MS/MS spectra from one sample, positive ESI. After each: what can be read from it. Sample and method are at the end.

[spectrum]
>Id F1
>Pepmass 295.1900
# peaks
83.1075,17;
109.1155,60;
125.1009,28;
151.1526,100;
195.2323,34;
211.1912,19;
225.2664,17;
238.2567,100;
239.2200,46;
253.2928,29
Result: Best ion formula, uncertain: C17H27O4+. A better scan would help confirm this. It comes off at 26.3 min.

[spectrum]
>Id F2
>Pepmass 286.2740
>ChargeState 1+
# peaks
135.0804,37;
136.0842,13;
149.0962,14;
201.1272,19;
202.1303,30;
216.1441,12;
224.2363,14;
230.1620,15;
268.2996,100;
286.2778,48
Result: Ion formula C17H36NO2+; adduct and structure open. A better scan would help confirm this. It comes off at 26.3 min.

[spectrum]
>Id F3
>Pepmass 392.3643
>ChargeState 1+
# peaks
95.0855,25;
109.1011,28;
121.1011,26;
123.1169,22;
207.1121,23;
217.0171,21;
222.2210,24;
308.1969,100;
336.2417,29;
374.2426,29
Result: Best ion formula, uncertain: C24H46N3O+. A better scan would help confirm this. It comes off at 26.4 min.

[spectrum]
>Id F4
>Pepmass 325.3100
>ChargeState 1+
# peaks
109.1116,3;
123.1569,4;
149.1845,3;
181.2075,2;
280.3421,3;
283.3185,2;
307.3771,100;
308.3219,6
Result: Ion formula C21H41O2+; adduct and structure open. A better scan would help confirm this. Much of the strong signal is not assigned to this ion. It comes off at 26.4 min.

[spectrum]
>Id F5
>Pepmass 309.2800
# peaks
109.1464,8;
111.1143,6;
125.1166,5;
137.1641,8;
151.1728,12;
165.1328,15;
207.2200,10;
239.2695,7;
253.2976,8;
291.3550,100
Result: Ion formula C20H37O2+; adduct and structure open. A better scan would help confirm this. Much of the strong signal is not assigned to this ion. It comes off at 26.4 min.

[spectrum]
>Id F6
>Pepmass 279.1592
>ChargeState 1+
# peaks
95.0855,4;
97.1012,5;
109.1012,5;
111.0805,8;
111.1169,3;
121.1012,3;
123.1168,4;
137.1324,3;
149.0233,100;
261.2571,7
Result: C16H23O4+; most likely C16H22O4 as [M+H]+. No structure assigned. Likely class: Benzene and substituted derivatives. It comes off at 26.5 min.
Peak assignments: m/z 149.0233 C8H5O3+; m/z 111.0805 C7H11O+; m/z 109.1012 C8H13+; m/z 97.1012 C7H13+
Structure candidates for C16H22O4 [M+H]+, most likely first: 0.17 Diisobutyl phthalate, CC(C)COC(=O)c1ccccc1C(=O)OCC(C)C; 0.13 Dibutyl phthalate, CCCCOC(=O)c1ccccc1C(=O)OCCCC; 0.11 Octyl hydrogen phthalate, CCCCCCCCOC(=O)c1ccccc1C(=O)O; 0.09 MEHP, CCCCC(CC)COC(=O)c1ccccc1C(=O)O; 0.50 none of these

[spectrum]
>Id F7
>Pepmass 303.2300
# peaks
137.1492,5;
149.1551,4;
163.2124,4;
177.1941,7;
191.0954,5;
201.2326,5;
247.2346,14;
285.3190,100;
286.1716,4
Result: Ion formula C20H31O2+; adduct and structure open. A better scan would help confirm this. Much of the strong signal is not assigned to this ion. It comes off at 26.5 min.

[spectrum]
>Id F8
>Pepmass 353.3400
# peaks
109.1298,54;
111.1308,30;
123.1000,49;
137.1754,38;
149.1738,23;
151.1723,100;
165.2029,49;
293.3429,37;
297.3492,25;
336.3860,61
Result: Ion formula C23H45O2+; adduct and structure open. A better scan would help confirm this. Much of the strong signal is not assigned to this ion. It comes off at 26.7 min.

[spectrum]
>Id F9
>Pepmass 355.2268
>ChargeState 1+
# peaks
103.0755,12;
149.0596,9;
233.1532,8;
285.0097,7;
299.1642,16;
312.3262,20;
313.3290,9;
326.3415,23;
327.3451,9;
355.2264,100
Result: C23H31O3+; most likely C23H30O3 as [M+H]+. No structure assigned. It comes off at 26.7 min.

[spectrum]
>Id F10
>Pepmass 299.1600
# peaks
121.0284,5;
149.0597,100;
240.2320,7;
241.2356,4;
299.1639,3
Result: Ranked ion formulas (unconfirmed): C14H23N2O5+ (68% of fragment height). It comes off at 26.8 min.

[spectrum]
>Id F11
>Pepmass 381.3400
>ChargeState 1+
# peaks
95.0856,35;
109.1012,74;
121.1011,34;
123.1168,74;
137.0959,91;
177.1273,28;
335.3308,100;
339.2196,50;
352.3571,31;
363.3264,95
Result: By mass alone: 123.1168 C9H15+, 121.1011 C9H13+, 109.1012 C8H13+, 95.0856 C7H11+. It comes off at 26.9 min.

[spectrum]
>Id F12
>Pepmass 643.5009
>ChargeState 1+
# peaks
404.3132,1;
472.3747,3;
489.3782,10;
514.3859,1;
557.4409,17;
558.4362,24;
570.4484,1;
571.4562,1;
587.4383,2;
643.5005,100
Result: Likely inorganic or metal-containing ion. A better scan would help confirm this. It comes off at 27.0 min.

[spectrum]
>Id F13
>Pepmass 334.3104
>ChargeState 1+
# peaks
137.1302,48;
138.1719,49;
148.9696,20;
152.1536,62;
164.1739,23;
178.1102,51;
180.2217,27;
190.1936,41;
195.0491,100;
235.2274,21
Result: Ion formula C22H40NO+; adduct and structure open. A better scan would help confirm this. Much of the strong signal is not assigned to this ion. It comes off at 27.0 min.

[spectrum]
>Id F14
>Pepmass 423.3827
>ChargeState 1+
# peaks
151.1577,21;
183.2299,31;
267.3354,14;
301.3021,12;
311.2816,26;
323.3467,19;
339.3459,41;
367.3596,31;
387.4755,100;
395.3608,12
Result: Ion formula C27H51O3+; adduct and structure open. A better scan would help confirm this. Much of the strong signal is not assigned to this ion. It comes off at 27.0 min.

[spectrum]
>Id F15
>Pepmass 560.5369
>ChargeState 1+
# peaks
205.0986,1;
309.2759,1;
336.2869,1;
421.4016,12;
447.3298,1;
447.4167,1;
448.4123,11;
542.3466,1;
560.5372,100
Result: Ranked ion formulas (unconfirmed): C37H70NO2+ (62% of fragment height). If C37H70NO2+: peaks explained: 448.4123 C29H54NO2+, 447.4167 C30H55O2+, 421.4016 C28H53O2+. It comes off at 27.0 min.

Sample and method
Organism: Homo sapiens
Mass spectrometer: LTQ Orbitrap Velos
Sample: treatment: icMERS-CoV infection; method: lipidomics LC-MS/MS positive mode, HSS T3 column, LTQ Orbitrap Velos; material: primary human airway epithelial cells; time: 48 h
Study: Primary human airway epithelial cells lipidome response to an icMERS coronavirus MHAE003
Repository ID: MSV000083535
